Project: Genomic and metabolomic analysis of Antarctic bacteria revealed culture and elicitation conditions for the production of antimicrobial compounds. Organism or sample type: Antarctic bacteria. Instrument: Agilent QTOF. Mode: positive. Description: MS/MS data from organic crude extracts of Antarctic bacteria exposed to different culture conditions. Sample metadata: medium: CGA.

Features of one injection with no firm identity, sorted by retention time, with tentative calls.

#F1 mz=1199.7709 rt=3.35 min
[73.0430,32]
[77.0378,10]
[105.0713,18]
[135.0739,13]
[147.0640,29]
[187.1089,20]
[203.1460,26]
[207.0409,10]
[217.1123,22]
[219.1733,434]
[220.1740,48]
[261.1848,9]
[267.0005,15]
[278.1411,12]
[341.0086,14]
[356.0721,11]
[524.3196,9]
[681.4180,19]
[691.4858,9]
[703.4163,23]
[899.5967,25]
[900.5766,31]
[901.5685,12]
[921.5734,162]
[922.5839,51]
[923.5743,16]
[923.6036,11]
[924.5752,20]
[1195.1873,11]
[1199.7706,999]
[M+Na]+ of C73H108O12, probably Antioxidant 1010, CC(C)(C)c1cc(CCC(=O)OCC(COC(=O)CCc2cc(C(C)(C)C)c(O)c(C(C)(C)C)c2)(COC(=O)CCc2cc(C(C)(C)C)c(O)c(C(C)(C)C)c2)COC(=O)CCc2cc(C(C)(C)C)c(O)c(C(C)(C)C)c2)cc(C(C)(C)C)c1O. Likely class: Carboxylic acids and derivatives. Estimated probability 0.88.
Ranked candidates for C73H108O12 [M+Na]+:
  Antioxidant 1010, CC(C)(C)c1cc(CCC(=O)OCC(COC(=O)CCc2cc(C(C)(C)C)c(O)c(C(C)(C)C)c2)(COC(=O)CCc2cc(C(C)(C)C)c(O)c(C(C)(C)C)c2)COC(=O)CCc2cc(C(C)(C)C)c(O)c(C(C)(C)C)c2)cc(C(C)(C)C)c1O 0.88
  other 0.12
Fragment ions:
  147.0640 = C6H11O4+
  187.1089 = C11H16NaO+
  1199.7706 = precursor

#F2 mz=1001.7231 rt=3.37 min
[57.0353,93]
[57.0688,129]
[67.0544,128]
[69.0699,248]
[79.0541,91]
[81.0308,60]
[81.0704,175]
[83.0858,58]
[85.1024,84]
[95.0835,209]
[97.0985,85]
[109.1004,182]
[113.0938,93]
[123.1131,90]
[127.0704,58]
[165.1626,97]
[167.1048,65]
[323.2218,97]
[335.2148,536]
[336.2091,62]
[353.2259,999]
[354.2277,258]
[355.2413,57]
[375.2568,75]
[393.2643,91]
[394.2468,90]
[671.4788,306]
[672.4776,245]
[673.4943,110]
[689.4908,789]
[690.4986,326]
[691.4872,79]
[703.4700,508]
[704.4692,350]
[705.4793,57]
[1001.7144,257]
Ion formula probably C57H102NaO12+.
Fragment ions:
  57.0688 = C4H9+
  67.0544 = C5H7+
  69.0699 = C5H9+
  79.0541 = C6H7+
  81.0308 = C3H6NaO+
  81.0704 = C6H9+
  83.0858 = C6H11+
  85.1024 = C6H13+
  109.1004 = C8H13+
  165.1626 = C12H21+
  323.2218 = C19H31O4+
  335.2148 = C18H32NaO4+
  393.2643 = C23H37O5+
  671.4788 = C39H68NaO7+
  673.4943 = C39H70NaO7+
  1001.7144 = precursor

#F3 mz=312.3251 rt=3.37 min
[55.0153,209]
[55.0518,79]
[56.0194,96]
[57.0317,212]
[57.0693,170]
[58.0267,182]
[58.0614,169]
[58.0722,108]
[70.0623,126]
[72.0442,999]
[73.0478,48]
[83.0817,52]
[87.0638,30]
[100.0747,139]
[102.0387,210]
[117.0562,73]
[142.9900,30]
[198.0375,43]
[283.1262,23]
Ion formula C20H42NO+; adduct and structure open. This scan alone may not settle the call. Estimated probability 0.97.
Fragment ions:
  57.0317 = C3H5O+
  57.0693 = C4H9+
  72.0442 = C3H6NO+
  100.0747 = C5H10NO+

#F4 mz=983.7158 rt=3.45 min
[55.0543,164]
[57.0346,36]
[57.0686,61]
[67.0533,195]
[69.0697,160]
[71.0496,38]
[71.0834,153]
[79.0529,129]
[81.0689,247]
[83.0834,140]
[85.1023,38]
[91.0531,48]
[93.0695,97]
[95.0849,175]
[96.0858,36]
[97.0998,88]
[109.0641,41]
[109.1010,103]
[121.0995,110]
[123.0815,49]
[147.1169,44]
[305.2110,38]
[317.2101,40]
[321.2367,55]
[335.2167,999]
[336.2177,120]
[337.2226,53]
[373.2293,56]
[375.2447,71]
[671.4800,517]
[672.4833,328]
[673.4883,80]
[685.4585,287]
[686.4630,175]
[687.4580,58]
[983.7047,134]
C57H100NaO11+; most likely C57H100O11 as [M+Na]+. No structure assigned. Likely class: Glycerolipids. Estimated probability 0.95.
Fragment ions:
  55.0543 = C4H7+
  57.0686 = C4H9+
  67.0533 = C5H7+
  69.0697 = C5H9+
  81.0689 = C6H9+
  93.0695 = C7H9+
  95.0849 = C7H11+
  97.0998 = C7H13+
  109.0641 = C7H9O+
  109.1010 = C8H13+
  123.0815 = C8H11O+
  147.1169 = C11H15+
  321.2367 = C18H34NaO3+
  335.2167 = C18H32NaO4+
  687.4580 = C35H68NaO11+
  983.7047 = precursor

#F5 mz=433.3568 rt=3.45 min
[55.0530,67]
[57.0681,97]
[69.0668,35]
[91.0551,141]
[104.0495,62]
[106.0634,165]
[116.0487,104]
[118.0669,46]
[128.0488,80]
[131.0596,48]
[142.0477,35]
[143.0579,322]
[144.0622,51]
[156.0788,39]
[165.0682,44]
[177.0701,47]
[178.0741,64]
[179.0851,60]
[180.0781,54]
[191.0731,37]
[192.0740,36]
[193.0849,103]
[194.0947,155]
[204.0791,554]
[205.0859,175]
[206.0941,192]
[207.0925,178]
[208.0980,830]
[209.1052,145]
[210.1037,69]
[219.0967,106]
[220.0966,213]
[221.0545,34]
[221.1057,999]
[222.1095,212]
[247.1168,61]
C30H45N2+; most likely C30H44N2 as [M+H]+. No structure assigned. Estimated probability 0.88.
Fragment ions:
  55.0530 = C4H7+
  57.0681 = C4H9+
  91.0551 = C7H7+
  104.0495 = C7H6N+
  106.0634 = C7H8N+
  116.0487 = C8H6N+
  128.0488 = C9H6N+
  131.0596 = C8H7N2+
  165.0682 = C13H9+
  177.0701 = C14H9+
  179.0851 = C14H11+
  194.0947 = C14H12N+
  204.0791 = C15H10N+
  206.0941 = C15H12N+
  207.0925 = C14H11N2+
  209.1052 = C14H13N2+
  221.1057 = C15H13N2+

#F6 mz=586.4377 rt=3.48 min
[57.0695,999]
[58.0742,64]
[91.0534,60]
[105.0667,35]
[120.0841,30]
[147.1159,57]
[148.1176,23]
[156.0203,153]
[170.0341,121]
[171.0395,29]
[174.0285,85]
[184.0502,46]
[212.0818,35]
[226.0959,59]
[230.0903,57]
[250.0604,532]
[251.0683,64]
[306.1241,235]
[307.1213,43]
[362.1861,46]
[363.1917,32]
Ion formula probably C36H61NO3P+. Likely class: Benzene and substituted derivatives. Estimated probability 0.54.
Fragment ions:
  57.0695 = C4H9+
  91.0534 = C7H7+
  147.1159 = C11H15+
  250.0604 = C12H13NO3P+
  362.1861 = C20H29NO3P+

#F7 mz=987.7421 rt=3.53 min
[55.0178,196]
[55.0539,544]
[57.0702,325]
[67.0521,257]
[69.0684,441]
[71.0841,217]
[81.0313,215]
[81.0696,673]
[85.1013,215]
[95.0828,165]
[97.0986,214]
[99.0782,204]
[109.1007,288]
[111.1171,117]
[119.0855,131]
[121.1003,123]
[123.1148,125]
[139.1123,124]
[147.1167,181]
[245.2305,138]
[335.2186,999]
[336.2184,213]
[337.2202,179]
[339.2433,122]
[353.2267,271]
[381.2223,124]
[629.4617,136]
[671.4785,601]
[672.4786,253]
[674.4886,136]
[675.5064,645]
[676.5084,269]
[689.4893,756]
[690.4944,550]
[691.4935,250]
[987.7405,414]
By mass alone: 147.1167 C11H15+, 119.0855 C9H11+, 111.1171 C8H15+, 85.1013 C6H13+, 71.0841 C5H11+, 69.0684 C5H9+, 57.0702 C4H9+, 55.0539 C4H7+, 55.0178 C3H3O+.
